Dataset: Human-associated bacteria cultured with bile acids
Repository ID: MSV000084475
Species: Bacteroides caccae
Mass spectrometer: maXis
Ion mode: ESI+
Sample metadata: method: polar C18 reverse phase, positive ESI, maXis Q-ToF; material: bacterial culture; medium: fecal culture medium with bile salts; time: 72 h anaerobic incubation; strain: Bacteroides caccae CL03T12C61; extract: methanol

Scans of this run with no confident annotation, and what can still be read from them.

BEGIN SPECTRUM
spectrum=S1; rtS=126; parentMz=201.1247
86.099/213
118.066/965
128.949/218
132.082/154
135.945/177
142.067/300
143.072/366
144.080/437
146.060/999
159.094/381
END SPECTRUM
Tentative composition C9H17N2O3+. A better scan would help confirm this. Much of the strong signal is not assigned to this ion.

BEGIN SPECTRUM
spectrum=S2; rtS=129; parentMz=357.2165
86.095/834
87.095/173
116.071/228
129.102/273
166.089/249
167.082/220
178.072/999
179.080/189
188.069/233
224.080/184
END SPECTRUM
Low-mass fragments fit 116.071 C5H10NO2+. No confident formula. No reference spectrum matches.

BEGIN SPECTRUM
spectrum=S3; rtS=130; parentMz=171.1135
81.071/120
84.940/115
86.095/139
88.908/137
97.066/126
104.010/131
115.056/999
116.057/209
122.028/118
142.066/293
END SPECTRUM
Composition C8H15N2O2+; not identified further. A better scan would help confirm this. Much of the strong signal is not assigned to this ion.

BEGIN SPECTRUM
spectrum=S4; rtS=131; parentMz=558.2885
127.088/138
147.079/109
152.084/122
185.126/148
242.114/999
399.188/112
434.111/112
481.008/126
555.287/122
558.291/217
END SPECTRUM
C23H40N7O9+; most likely C23H39N7O9 as [M+H]+. No structure assigned. Class: Carboxylic acids and derivatives. A better scan would help confirm this. (p = 0.91).
Annotated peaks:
- 127.088: C6H11N2O+
- 147.079: C8H9N3+•
- 152.084: C9H12O2+•
- 242.114: C10H16N3O4+
- 399.188: C17H27N4O7+
- 558.291: C23H40N7O9+ (precursor)

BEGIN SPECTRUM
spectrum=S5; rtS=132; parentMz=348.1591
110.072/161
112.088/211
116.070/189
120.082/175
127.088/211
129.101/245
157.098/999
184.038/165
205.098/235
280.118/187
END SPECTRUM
Tentative composition C14H26N3O5S+. (p = 0.55).
Annotated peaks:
- 110.072: C5H8N3+
- 112.088: C5H10N3+
- 116.070: C5H10NO2+
- 120.082: C8H10N+
- 157.098: C7H13N2O2+
- 184.038: C3H10N3O4S+
- 205.098: C11H13N2O2+

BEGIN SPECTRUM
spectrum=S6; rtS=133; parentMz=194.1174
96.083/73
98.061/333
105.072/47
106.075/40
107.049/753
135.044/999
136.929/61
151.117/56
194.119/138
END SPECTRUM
C11H16NO2+; most likely C11H15NO2 as [M+H]+. No structure assigned. (p = 0.71).
Annotated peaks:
- 98.061: C5H8NO+
- 107.049: C7H7O+
- 135.044: C8H7O2+
- 194.119: C11H16NO2+ (precursor)

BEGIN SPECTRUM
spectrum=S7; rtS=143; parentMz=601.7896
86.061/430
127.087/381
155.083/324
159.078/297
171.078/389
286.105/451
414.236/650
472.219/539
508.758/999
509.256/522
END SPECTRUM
Low-mass fragments fit 86.061 C4H8NO+. No confident formula. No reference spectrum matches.

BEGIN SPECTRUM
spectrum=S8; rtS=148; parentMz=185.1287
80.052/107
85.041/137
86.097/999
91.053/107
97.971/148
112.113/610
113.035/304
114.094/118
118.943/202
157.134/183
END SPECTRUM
Tentative composition C9H17N2O2+. Class: Carboxylic acids and derivatives. (p = 0.88).
Candidates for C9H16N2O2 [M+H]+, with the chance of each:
- 3-methyl-6-(2-methylpropyl)piperazine-2,5-dione, CC(C)CC1NC(=O)C(C)NC1=O, p=0.15
- 3-[(2S)-Butan-2-yl]-6-methylpiperazine-2,5-dione, CCC(C)C1NC(=O)C(C)NC1=O, p=0.09
- not listed, p=0.76
Annotated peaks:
- 85.041: C3H5N2O+
- 86.097: C5H12N+
- 112.113: C7H14N+
- 113.035: C4H5N2O2+
- 157.134: C8H17N2O+

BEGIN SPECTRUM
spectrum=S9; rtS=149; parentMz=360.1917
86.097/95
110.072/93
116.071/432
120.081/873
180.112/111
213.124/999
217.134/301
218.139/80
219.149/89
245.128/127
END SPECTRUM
[M+H]+ of C19H25N3O4; probably Phe-Pro-Pro, NC(Cc1ccccc1)C(=O)N1CCCC1C(=O)N1CCCC1C(=O)O or a near isomer. Class: Polypeptides. (p = 0.73).
Candidates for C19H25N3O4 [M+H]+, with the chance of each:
- Phe-Pro-Pro, NC(Cc1ccccc1)C(=O)N1CCCC1C(=O)N1CCCC1C(=O)O, p=0.73
- not listed, p=0.27
Annotated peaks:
- 86.097: C5H12N+
- 110.072: C5H8N3+
- 116.071: C5H10NO2+
- 120.081: C8H10N+
- 213.124: C10H17N2O3+
- 217.134: C13H17N2O+
- 219.149: C13H19N2O+
- 245.128: C14H17N2O2+

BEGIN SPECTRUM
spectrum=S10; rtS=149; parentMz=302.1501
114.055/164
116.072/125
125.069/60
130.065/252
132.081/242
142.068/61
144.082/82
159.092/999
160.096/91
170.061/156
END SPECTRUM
[M+H]+ of C16H19N3O3; probably trp-pro, NC(Cc1c[nH]c2ccccc12)C(=O)N1CCCC1C(=O)O or a near isomer. Class: Carboxylic acids and derivatives. (p = 0.82).
Candidates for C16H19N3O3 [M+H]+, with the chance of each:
- trp-pro, NC(Cc1c[nH]c2ccccc12)C(=O)N1CCCC1C(=O)O, p=0.82
- not listed, p=0.18
Annotated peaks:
- 114.055: C5H8NO2+
- 130.065: C9H8N+
- 132.081: C9H10N+
- 144.082: C10H10N+
- 159.092: C10H11N2+
- 170.061: C11H8NO+

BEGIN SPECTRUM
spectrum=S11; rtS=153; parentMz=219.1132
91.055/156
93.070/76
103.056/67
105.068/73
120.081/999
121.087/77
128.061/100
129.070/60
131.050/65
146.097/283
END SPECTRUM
C12H15N2O2+; most likely C12H14N2O2 as [M+H]+. No structure assigned. A better scan would help confirm this. (p = 0.92).
Candidates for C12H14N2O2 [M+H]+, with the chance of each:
- Cyclo(L-Phe-Ala), CC1NC(=O)C(Cc2ccccc2)NC1=O, p=0.47
- not listed, p=0.53
Annotated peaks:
- 91.055: C7H7+
- 93.070: C7H9+
- 120.081: C8H10N+
- 129.070: C10H9+
- 131.050: C9H7O+
- 146.097: C10H12N+

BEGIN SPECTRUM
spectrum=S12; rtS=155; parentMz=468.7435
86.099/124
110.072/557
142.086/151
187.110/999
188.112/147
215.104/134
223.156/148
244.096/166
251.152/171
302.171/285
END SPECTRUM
No confident formula. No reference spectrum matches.

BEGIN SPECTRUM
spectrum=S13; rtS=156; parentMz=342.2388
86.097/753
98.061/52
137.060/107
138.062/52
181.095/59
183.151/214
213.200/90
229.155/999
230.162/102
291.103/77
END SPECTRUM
C17H32N3O4+; most likely C17H31N3O4 as [M+H]+. No structure assigned. Class: Carboxylic acids and derivatives. (p = 0.89).
Candidates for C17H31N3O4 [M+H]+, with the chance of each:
- Ile-Ile-Pro, CCC(C)C(N)C(=O)NC(C(=O)N1CCCC1C(=O)O)C(C)CC, p=0.15
- diprotin A, CCC(C)C(N)C(=O)N1CCCC1C(=O)NC(C(=O)O)C(C)CC, p=0.09
- Ile-Leu-Pro, CCC(C)C(N)C(=O)NC(CC(C)C)C(=O)N1CCCC1C(=O)O, p=0.05
- Leu-Leu-Pro, CC(C)CC(N)C(=O)NC(CC(C)C)C(=O)N1CCCC1C(=O)O, p=0.05
- not listed, p=0.66
Annotated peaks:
- 86.097: C5H12N+
- 98.061: C5H8NO+
- 137.060: C8H9O2+
- 229.155: C11H21N2O3+

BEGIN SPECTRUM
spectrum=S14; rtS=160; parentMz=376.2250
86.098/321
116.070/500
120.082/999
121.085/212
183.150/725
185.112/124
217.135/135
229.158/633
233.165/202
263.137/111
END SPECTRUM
Tentative composition C20H30N3O4+. A better scan would help confirm this. (p = 0.77).
Annotated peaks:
- 116.070: C5H10NO2+
- 120.082: C8H10N+
- 183.150: C10H19N2O+
- 217.135: C13H17N2O+
- 233.165: C14H21N2O+

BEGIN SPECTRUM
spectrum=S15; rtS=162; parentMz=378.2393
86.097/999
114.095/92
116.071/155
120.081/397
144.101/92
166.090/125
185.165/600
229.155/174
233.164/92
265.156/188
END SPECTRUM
C20H32N3O4+; most likely C20H31N3O4 as [M+H]+. No structure assigned. (p = 0.81).
Candidates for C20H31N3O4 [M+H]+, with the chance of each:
- Leu-Val-Phe, CC(C)CC(N)C(=O)NC(C(=O)NC(Cc1ccccc1)C(=O)O)C(C)C, p=0.15
- Val-Leu-Phe, CC(C)CC(NC(=O)C(N)C(C)C)C(=O)NC(Cc1ccccc1)C(=O)O, p=0.08
- Ile-Val-Phe, CCC(C)C(N)C(=O)NC(C(=O)NC(Cc1ccccc1)C(=O)O)C(C)C, p=0.07
- Val-Ile-Phe, CCC(C)C(NC(=O)C(N)C(C)C)C(=O)NC(Cc1ccccc1)C(=O)O, p=0.05
- not listed, p=0.65
Annotated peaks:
- 86.097: C5H12N+
- 116.071: C5H10NO2+
- 120.081: C8H10N+
- 185.165: C10H21N2O+
- 229.155: C11H21N2O3+
- 233.164: C14H21N2O+
- 265.156: C14H21N2O3+

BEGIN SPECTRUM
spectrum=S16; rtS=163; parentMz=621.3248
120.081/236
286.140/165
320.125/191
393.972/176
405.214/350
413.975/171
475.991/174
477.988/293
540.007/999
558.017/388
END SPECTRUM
C29H45N6O9+; most likely C29H44N6O9 as [M+H]+. No structure assigned. Much of the strong signal is not assigned to this ion.

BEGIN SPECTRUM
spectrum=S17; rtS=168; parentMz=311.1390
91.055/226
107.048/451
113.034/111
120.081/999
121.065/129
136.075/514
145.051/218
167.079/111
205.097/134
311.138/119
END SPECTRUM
C18H19N2O3+; most likely C18H18N2O3 as [M+H]+. No structure assigned.

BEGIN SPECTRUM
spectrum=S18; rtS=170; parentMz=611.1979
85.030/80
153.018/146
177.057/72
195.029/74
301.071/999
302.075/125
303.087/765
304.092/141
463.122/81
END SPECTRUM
[M+H]+ of C28H34O15; probably Hesperidin, COc1ccc(C2CC(=O)c3c(O)cc(OC4OC(COC5OC(C)C(O)C(O)C5O)C(O)C(O)C4O)cc3O2)cc1O or a near isomer. Class: Flavonoids. (p = 0.87).
Candidates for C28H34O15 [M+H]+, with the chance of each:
- Hesperidin, COc1ccc(C2CC(=O)c3c(O)cc(OC4OC(COC5OC(C)C(O)C(O)C5O)C(O)C(O)C4O)cc3O2)cc1O, p=0.42
- Neohesperidin, COc1ccc(C2CC(=O)c3c(O)cc(OC4OC(CO)C(O)C(O)C4OC4OC(C)C(O)C(O)C4O)cc3O2)cc1O, p=0.11
- not listed, p=0.47
Annotated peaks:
- 153.018: C7H5O4+
- 195.029: C9H7O5+
- 301.071: C16H13O6+
- 303.087: C16H15O6+
- 463.122: C22H23O11+

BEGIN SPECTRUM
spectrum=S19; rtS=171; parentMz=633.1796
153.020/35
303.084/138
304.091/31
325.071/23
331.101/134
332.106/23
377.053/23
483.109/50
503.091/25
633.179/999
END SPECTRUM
[M+Na]+ of C28H34O15; probably Neohesperidin, COc1ccc(C2CC(=O)c3c(O)cc(OC4OC(CO)C(O)C(O)C4OC4OC(C)C(O)C(O)C4O)cc3O2)cc1O or a near isomer. Class: Flavonoids. (p = 0.85).
Candidates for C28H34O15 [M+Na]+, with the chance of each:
- Neohesperidin, COc1ccc(C2CC(=O)c3c(O)cc(OC4OC(CO)C(O)C(O)C4OC4OC(C)C(O)C(O)C4O)cc3O2)cc1O, p=0.09
- Hesperidin, COc1ccc(C2CC(=O)c3c(O)cc(OC4OC(COC5OC(C)C(O)C(O)C5O)C(O)C(O)C4O)cc3O2)cc1O, p=0.06
- COc1cc(C2CC(=O)c3c(O)cc(OC4OC(CO)C(O)C(O)C4OC4OC(C)C(O)C(O)C4O)cc3O2)ccc1O, p=0.06
- COc1ccc(C=CC(=O)c2c(O)cc(OC3OC(CO)C(O)C(O)C3OC3OC(C)C(O)C(O)C3O)cc2O)cc1O, p=0.06
- Clematin, COc1cc(C2CC(=O)c3c(O)cc(OC4OC(COC5OC(C)C(O)C(O)C5O)C(O)C(O)C4O)cc3O2)ccc1O, p=0.04
- not listed, p=0.69
Annotated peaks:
- 153.020: C7H5O4+
- 303.084: C14H16NaO6+
- 304.091: C14H17NaO6+•
- 331.101: C12H20NaO9+
- 633.179: C28H34NaO15+ (precursor)

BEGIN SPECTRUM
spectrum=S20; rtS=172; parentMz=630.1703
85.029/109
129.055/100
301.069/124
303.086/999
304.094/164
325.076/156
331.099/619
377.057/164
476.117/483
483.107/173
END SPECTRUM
Low-mass fragments fit 129.055 C6H9O3+, 85.029 C4H5O2+. No confident formula. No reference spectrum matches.

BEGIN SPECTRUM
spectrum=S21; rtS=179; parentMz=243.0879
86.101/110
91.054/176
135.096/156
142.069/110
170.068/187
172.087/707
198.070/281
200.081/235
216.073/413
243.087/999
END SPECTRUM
Tentatively lumichrome, Cc1cc2nc3[nH]c(=O)[nH]c(=O)c3nc2cc1C (C12H10N4O2, [M+H]+).

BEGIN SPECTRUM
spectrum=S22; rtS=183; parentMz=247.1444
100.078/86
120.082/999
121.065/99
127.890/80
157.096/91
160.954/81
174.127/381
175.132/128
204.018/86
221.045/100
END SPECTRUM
Tentative composition C14H19N2O2+.

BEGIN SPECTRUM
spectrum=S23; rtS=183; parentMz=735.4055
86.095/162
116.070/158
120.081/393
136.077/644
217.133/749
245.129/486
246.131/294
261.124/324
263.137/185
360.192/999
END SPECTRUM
Tentatively CC(C)CC(N)C(=O)NC(C(=O)NC(Cc1ccc(O)cc1)C(=O)N1CCCC1C(=O)NC(Cc1ccccc1)C(=O)N1CCCC1C(=O)O)C(C)C or a related isomer (C39H54N6O8, [M+H]+). Class: Polypeptides. A better scan would help confirm this. (p = 0.51).
Candidates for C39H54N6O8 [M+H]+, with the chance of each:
- CC(C)CC(N)C(=O)NC(C(=O)NC(Cc1ccc(O)cc1)C(=O)N1CCCC1C(=O)NC(Cc1ccccc1)C(=O)N1CCCC1C(=O)O)C(C)C, p=0.31
- not listed, p=0.69
Annotated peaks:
- 120.081: C8H10N+
- 245.129: C14H17N2O2+
- 261.124: C14H17N2O3+
- 360.192: C19H26N3O4+

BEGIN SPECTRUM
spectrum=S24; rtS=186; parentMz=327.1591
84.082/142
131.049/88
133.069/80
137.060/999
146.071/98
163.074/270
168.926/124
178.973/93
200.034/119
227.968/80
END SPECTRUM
No confident formula. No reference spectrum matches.

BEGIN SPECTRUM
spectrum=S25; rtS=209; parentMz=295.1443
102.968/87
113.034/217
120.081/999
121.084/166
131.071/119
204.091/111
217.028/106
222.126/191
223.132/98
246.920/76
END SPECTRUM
C18H19N2O2+; most likely C18H18N2O2 as [M+H]+. No structure assigned. (p = 0.79).
Annotated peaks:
- 113.034: C4H5N2O2+
- 120.081: C8H10N+
- 204.091: C11H12N2O2+•

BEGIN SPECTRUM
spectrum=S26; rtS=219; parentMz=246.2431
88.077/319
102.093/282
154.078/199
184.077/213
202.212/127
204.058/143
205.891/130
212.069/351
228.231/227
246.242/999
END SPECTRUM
Low-mass fragments fit 88.077 C4H10NO+. No confident formula. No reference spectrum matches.

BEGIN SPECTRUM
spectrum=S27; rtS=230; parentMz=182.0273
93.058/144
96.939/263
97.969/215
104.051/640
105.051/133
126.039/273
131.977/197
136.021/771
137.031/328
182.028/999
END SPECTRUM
Tentative composition C8H8NO2S+. A better scan would help confirm this.

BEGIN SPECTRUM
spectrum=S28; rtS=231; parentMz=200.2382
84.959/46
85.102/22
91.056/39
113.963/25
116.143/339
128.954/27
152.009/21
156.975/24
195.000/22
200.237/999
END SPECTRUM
Composition C13H30N+; not identified further. A better scan would help confirm this. (p = 0.94).
Annotated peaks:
- 85.102: C6H13+
- 116.143: C7H18N+
- 200.237: C13H30N+ (precursor)

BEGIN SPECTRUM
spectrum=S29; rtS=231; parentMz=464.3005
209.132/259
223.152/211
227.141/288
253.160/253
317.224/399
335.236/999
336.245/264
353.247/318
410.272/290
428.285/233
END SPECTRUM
C26H42NO6+; most likely C26H41NO6 as [M+H]+. No structure assigned. Class: Steroids and steroid derivatives. A better scan would help confirm this. (p = 0.87).
Candidates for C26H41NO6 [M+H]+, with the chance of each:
- 7-oxo-glycodeoxycholate, CC(CCC(=O)NCC(=O)O)C1CCC2C3C(=O)CC4CC(O)CCC4(C)C3CC(O)C12C, p=0.44
- not listed, p=0.56
Annotated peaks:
- 209.132: C16H17+
- 253.160: C18H21O+
- 335.236: C24H31O+
- 336.245: C24H32O+•
- 353.247: C24H33O2+
- 410.272: C26H36NO3+

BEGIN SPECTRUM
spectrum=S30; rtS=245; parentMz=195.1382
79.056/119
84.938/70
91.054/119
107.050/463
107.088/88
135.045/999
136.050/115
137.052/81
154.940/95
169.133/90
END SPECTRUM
Tentative composition C12H19O2+. Much of the strong signal is not assigned to this ion.

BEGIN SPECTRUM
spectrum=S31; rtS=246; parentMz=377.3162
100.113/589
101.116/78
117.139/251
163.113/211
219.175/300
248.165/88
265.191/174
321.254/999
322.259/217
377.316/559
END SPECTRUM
Likely CC(C)(C)c1cc(CCC(=O)NCCCCCCN)cc(C(C)(C)C)c1O (C23H40N2O2, [M+H]+). Class: Benzene and substituted derivatives. (p = 0.79).
Candidates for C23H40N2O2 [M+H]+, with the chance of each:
- CC(C)(C)c1cc(CCC(=O)NCCCCCCN)cc(C(C)(C)C)c1O, p=0.79
- not listed, p=0.21
Annotated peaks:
- 100.113: C6H14N+ (*CCCCCCN)
- 117.139: C6H17N2+ (*NCCCCCCN)
- 163.113: C11H15O+
- 219.175: C15H23O+ (*Cc1cc(C(C)(C)C)c(O)c(C(C)(C)C)c1)
- 248.165: C15H22NO2+
- 265.191: C15H25N2O2+
- 321.254: C19H33N2O2+ (*c1cc(CCC(=O)NCCCCCCN)cc(C(C)(C)C)c1O)
- 377.316: C23H41N2O2+ (precursor)

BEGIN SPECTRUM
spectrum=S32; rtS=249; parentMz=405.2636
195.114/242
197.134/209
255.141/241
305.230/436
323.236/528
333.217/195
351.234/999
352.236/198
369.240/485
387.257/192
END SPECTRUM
Tentative composition C24H37O5+. This ion alone may not settle the call.

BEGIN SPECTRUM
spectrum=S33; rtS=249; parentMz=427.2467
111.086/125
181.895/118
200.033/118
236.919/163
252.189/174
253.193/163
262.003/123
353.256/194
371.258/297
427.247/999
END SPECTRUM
Tentative composition C24H36NaO5+. This ion alone may not settle the call.

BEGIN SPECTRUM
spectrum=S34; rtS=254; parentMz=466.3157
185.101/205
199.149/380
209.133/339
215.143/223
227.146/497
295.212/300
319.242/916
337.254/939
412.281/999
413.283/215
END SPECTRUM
C26H44NO6+; most likely C26H40O6 as [M+NH4]+. No structure assigned.
